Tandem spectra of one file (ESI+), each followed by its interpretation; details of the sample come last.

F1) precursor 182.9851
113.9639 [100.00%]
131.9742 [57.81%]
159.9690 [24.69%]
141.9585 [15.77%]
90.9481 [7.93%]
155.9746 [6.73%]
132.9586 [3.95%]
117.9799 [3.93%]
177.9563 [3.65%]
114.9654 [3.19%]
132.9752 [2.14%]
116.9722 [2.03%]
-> Reads as inorganic or metal-containing ion. Elutes at 0.2 min.

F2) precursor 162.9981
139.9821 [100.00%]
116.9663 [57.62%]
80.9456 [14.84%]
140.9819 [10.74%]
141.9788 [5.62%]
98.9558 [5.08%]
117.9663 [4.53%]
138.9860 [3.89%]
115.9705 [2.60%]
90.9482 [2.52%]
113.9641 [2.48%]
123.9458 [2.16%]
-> Reads as inorganic or metal-containing ion. Elutes at 0.2 min.

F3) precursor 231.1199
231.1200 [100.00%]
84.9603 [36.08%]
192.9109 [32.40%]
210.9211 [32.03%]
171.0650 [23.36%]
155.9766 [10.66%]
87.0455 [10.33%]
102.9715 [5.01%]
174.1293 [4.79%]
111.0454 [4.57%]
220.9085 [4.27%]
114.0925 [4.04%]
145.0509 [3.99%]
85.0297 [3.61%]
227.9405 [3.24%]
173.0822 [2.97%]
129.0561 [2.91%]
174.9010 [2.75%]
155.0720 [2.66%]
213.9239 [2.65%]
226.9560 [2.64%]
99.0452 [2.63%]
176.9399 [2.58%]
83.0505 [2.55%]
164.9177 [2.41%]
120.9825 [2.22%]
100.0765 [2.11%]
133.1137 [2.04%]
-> Best ion formula, uncertain: C9H20NaO5+. This scan alone may not settle the call. Much of the strong signal is not assigned to this ion. Elutes at 0.2 min.

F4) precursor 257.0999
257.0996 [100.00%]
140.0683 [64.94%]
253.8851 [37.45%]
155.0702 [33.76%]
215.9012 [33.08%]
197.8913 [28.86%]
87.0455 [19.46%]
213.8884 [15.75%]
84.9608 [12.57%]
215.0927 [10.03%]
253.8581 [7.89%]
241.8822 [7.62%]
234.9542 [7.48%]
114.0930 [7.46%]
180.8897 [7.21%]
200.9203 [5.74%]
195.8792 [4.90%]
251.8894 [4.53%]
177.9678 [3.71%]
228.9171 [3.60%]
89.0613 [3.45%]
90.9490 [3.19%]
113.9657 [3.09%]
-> The ion is C10H18NaO6+. Another ion of the same compound would help confirm this. Much of the strong signal is not assigned to this ion. Elutes at 0.3 min.

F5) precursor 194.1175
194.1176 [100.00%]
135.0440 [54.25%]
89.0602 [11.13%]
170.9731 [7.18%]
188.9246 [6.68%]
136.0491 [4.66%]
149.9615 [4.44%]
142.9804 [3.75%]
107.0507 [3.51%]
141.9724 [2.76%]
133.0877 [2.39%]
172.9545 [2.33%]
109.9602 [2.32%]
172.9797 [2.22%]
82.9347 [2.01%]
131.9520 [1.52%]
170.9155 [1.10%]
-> The ion is C11H16NO2+. This scan alone may not settle the call. Elutes at 0.3 min.

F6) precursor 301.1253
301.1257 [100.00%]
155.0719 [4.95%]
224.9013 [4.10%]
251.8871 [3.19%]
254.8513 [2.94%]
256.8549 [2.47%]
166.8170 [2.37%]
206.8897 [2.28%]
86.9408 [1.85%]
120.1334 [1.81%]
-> Best ion formula, uncertain: C12H22NaO7+. This scan alone may not settle the call. Elutes at 0.3 min.

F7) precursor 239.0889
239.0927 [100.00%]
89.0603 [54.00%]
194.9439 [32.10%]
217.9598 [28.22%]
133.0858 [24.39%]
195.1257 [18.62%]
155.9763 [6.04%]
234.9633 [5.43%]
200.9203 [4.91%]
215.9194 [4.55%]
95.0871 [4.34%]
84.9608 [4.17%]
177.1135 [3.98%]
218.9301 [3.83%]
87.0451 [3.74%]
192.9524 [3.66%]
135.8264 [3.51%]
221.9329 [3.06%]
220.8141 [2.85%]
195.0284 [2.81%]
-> By mass alone: 89.0603 C4H9O2+, 87.0451 C4H7O2+. Elutes at 0.3 min.

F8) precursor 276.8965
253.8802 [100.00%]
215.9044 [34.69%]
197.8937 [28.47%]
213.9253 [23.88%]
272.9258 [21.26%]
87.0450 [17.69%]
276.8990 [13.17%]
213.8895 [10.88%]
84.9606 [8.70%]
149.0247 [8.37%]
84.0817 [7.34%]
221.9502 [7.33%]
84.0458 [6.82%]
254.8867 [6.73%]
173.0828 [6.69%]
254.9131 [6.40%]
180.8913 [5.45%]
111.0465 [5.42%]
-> Reads as inorganic or metal-containing ion. Elutes at 0.3 min.

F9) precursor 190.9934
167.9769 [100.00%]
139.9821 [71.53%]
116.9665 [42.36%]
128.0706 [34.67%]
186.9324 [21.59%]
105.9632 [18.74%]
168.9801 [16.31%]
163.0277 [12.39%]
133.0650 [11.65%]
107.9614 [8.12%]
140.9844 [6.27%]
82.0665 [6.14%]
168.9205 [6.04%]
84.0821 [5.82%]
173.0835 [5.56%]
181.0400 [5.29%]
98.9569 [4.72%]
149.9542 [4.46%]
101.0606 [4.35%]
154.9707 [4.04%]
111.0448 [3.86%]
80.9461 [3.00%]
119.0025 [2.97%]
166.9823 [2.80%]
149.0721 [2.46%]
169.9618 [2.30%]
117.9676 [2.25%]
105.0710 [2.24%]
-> Reads as inorganic or metal-containing ion. Elutes at 0.3 min.

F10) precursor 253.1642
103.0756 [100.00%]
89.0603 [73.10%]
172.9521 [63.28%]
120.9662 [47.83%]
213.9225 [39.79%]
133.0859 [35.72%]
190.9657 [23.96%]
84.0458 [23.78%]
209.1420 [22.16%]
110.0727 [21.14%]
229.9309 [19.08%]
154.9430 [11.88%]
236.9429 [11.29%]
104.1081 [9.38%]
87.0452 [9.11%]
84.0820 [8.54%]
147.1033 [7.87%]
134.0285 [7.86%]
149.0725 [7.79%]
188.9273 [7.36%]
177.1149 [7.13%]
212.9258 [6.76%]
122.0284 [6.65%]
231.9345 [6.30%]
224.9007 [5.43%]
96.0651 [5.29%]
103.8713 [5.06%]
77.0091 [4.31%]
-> Fragments: 103.0756 C5H11O2+, 89.0603 C4H9O2+. [M+H]+ of C11H24O6; a weak lead is 2,5,8,11,14-Pentaoxahexadecan-16-ol, COCCOCCOCCOCCOCCO or something close to it. Much of the strong signal is not assigned to this ion. Elutes at 0.3 min.

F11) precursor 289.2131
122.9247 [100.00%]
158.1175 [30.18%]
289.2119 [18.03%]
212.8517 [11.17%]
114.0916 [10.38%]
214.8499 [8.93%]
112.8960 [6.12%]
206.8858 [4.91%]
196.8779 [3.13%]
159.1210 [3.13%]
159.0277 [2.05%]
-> C14H29N2O4+; most likely C14H28N2O4 as [M+H]+. No structure assigned. Much of the strong signal is not assigned to this ion. Elutes at 0.3 min.

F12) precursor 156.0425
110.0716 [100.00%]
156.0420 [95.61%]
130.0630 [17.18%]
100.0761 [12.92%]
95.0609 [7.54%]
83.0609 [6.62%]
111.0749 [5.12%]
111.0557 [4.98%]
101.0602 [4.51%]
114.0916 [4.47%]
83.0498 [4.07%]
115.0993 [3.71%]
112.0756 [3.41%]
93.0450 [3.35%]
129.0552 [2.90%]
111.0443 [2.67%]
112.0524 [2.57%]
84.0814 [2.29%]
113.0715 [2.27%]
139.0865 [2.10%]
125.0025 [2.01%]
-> No annotation. Elutes at 0.3 min.

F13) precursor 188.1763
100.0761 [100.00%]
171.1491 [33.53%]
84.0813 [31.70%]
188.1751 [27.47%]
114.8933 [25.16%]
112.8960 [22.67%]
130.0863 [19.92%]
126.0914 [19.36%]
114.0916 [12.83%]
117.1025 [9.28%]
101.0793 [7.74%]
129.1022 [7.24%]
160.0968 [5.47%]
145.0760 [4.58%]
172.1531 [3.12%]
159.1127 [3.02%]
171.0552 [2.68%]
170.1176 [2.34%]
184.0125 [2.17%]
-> Peaks explained: 171.1491 C9H19N2O+, 129.1022 C6H13N2O+, 117.1025 C5H13N2O+, 114.0916 C6H12NO+, 100.0761 C5H10NO+, 84.0813 C5H10N+. [M+H]+ of C9H21N3O; a weak lead is N1-Acetylspermidine, CC(=O)NCCCNCCCCN or something close to it. Elutes at 0.3 min.
Structure candidates for C9H21N3O [M+H]+, most likely first: N1-Acetylspermidine, CC(=O)NCCCNCCCCN 0.18; not listed 0.82

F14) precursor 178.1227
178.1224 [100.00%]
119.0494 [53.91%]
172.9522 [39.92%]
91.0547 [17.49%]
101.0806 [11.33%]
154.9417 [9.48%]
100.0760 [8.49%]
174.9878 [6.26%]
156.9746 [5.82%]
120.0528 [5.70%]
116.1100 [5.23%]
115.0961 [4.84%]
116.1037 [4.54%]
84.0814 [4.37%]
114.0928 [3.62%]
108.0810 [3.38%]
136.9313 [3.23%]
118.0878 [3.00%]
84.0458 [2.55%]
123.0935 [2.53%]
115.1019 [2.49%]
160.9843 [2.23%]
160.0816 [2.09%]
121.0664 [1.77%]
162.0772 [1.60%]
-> Best ion formula, uncertain: C11H16NO+. Elutes at 0.3 min.
Structure candidates for C11H16NO [M]+, most likely first: trimethyl(phenacyl)azanium, C[N+](C)(C)CC(=O)c1ccccc1 0.10; (2-formylphenyl)methyl-trimethylazanium, C[N+](C)(C)Cc1ccccc1C=O 0.08; [(E)-2-(4-hydroxyphenyl)ethenyl]-trimethylazanium, C[N+](C)(C)C=Cc1ccc(O)cc1 0.08; trimethyl-(4-methylbenzoyl)azanium, Cc1ccc(C(=O)[N+](C)(C)C)cc1 0.04; not listed 0.70

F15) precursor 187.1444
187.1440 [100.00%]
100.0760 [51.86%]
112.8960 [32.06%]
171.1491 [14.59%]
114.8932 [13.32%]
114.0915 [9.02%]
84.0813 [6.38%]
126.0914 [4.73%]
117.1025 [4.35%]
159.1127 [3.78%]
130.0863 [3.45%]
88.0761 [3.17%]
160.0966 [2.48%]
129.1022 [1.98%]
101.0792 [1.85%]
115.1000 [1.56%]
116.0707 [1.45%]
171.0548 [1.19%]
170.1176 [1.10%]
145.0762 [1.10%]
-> Best ion formula, uncertain: C9H19N2O2+. Elutes at 0.3 min.

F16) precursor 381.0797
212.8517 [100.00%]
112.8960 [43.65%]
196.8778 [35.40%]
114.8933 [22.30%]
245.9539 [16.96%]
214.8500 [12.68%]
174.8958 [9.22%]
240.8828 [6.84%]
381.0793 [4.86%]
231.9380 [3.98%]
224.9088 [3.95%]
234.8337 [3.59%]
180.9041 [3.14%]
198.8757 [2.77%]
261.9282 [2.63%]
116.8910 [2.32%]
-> Reads as inorganic or metal-containing ion. Elutes at 0.3 min.

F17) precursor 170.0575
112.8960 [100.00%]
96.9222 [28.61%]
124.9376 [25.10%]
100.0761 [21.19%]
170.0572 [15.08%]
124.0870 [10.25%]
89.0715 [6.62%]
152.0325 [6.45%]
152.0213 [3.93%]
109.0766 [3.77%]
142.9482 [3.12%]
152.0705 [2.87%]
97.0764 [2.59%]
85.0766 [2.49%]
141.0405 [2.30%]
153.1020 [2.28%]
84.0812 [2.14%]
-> Best ion formula, uncertain: C9H9NNaO+. Another ion of the same compound would help confirm this. Much of the strong signal is not assigned to this ion. Elutes at 0.3 min.

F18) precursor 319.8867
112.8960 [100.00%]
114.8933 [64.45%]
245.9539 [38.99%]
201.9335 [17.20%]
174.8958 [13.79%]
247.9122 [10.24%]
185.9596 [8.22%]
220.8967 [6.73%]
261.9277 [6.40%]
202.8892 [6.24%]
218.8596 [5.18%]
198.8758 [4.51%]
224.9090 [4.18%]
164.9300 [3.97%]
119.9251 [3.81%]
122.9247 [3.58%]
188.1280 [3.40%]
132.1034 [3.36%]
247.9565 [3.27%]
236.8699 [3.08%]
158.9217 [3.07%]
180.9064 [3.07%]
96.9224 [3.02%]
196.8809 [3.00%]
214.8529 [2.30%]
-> Reads as inorganic or metal-containing ion. Elutes at 0.4 min.

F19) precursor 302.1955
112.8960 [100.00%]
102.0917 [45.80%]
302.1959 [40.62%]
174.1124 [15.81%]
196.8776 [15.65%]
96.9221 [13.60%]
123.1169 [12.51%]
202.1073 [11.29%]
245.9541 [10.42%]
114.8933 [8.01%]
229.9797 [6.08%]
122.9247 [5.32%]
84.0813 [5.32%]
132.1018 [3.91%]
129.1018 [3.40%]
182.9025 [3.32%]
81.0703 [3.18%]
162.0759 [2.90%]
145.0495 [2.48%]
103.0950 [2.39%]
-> Fragments: 202.1073 C9H16NO4+, 174.1124 C8H16NO3+, 123.1169 C9H15+, 102.0917 C5H12NO+. C15H28NO5+; most likely C15H27NO5 as [M+H]+. No structure assigned. Much of the strong signal is not assigned to this ion. Elutes at 0.4 min.

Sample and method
Organism or sample type: Homo sapiens
Acquired on: Q Exactive
Preparation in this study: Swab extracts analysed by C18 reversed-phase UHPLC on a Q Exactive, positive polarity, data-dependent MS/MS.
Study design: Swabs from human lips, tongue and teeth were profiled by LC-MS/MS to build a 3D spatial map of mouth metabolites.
Material: mouth swab
Method: C18 RP-UHPLC, Q Exactive, positive mode
Title: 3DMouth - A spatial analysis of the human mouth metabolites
Keywords: Human, Swab, Mouth, Teeth
